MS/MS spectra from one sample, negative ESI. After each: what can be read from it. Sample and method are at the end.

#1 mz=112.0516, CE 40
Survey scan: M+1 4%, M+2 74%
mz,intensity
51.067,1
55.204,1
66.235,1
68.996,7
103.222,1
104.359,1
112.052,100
Composition C4H6N3O-; not identified further. This scan alone may not settle the call. Retention time: 14.5 min.

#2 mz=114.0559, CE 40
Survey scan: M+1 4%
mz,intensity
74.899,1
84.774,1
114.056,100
Composition C5H8NO2-; not identified further. This scan alone may not settle the call. Retention time: 14.5 min.

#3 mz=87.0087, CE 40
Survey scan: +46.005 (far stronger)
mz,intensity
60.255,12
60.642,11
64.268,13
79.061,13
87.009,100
Composition C3H3O3-; not identified further. This ion alone may not settle the call. Retention time: 14.5 min.

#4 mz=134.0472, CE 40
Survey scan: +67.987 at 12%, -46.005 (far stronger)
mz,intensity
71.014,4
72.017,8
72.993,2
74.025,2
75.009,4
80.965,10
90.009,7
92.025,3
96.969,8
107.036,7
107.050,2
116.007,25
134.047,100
Precursor loses HCN to 107.036. Composition C5H4N5-; not identified further. Retention time: 14.6 min.

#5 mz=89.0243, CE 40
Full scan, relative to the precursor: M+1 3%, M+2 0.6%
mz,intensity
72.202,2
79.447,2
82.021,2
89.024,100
Composition C3H5O3-; not identified further. This scan alone may not settle the call. Retention time: 14.7 min.

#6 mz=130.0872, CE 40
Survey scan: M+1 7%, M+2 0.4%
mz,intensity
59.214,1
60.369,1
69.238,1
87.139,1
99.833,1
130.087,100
Composition C6H12NO2-; not identified further. This scan alone may not settle the call. Retention time: 14.7 min.

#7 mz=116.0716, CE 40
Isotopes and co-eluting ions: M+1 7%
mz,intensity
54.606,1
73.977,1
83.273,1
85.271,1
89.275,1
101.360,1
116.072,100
Composition C5H10NO2-; not identified further. This scan alone may not settle the call. Retention time: 14.7 min.

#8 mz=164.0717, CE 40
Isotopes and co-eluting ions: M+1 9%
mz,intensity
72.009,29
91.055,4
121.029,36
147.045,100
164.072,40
Precursor loses NH3 to 147.045. Tentatively Phenylalanine, NC(Cc1ccccc1)C(=O)O (C9H11NO2, [M-H]-). Estimated probability 0.54. Retention time: 14.7 min.
Structure candidates for C9H11NO2 [M-H]-, most likely first: Phenylalanine, NC(Cc1ccccc1)C(=O)O: 0.54 | other: 0.46

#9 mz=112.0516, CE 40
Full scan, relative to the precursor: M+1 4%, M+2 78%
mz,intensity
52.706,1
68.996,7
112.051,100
Composition C4H6N3O-; not identified further. This scan alone may not settle the call. Retention time: 14.7 min.

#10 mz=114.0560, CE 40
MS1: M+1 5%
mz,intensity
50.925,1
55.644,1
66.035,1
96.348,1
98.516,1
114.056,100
Composition C5H8NO2-; not identified further. This scan alone may not settle the call. Retention time: 14.7 min.

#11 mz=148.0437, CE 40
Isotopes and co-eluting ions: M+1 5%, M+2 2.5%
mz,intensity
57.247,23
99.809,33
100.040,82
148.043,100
Precursor loses CH4S to 100.040. Likely formula C5H11NO2S ([M-H]-, ion C5H10NO2S-). This scan alone may not settle the call. Estimated probability 0.91. Retention time: 14.7 min.
Structure candidates for C5H11NO2S [M-H]-, most likely first: Methionine, CSCCC(N)C(=O)O: 0.27 | other: 0.73

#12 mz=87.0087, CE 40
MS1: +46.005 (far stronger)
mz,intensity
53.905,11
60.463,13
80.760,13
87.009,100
Composition C3H3O3-; not identified further. This ion alone may not settle the call. Retention time: 14.7 min.

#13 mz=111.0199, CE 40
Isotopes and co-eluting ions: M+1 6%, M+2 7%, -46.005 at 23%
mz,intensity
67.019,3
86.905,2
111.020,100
Composition C4H3N2O2-; not identified further. This scan alone may not settle the call. Retention time: 14.8 min.

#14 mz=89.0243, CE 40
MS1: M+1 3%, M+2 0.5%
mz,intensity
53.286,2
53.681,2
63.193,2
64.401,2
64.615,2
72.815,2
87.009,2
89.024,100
Composition C3H5O3-; not identified further. This scan alone may not settle the call. Retention time: 14.9 min.

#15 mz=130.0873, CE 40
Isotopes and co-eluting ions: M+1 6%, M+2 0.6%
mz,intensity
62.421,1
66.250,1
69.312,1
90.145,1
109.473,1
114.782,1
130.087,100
Composition C6H12NO2-; not identified further. This scan alone may not settle the call. Retention time: 14.9 min.

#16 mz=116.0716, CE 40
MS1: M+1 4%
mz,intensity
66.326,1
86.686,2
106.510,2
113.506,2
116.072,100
Composition C5H10NO2-; not identified further. This scan alone may not settle the call. Retention time: 14.9 min.

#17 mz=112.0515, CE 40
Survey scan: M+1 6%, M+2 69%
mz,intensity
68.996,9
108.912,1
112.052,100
Composition C4H6N3O-; not identified further. This scan alone may not settle the call. Retention time: 14.9 min.

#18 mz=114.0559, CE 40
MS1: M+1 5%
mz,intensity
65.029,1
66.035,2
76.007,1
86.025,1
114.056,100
Precursor loses C2H4 to 86.025. Likely formula C5H9NO2 ([M-H]-, ion C5H8NO2-). Estimated probability 0.89. Retention time: 14.9 min.

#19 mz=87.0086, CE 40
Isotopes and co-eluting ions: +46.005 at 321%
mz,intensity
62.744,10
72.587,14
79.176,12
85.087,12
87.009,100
Ion formula probably C3H3O3-. This ion alone may not settle the call. Retention time: 15.0 min.

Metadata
Study organism: Homo sapiens
Acquired on: Thermo Q Exactive Plus Orbitrap
Study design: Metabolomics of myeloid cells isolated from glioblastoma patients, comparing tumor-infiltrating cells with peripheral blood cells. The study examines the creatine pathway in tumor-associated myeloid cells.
Sample: chromatography: HILIC; Water''s Xbridge amide (100 x 3mm, 3.5 um); material: Brain
Dataset: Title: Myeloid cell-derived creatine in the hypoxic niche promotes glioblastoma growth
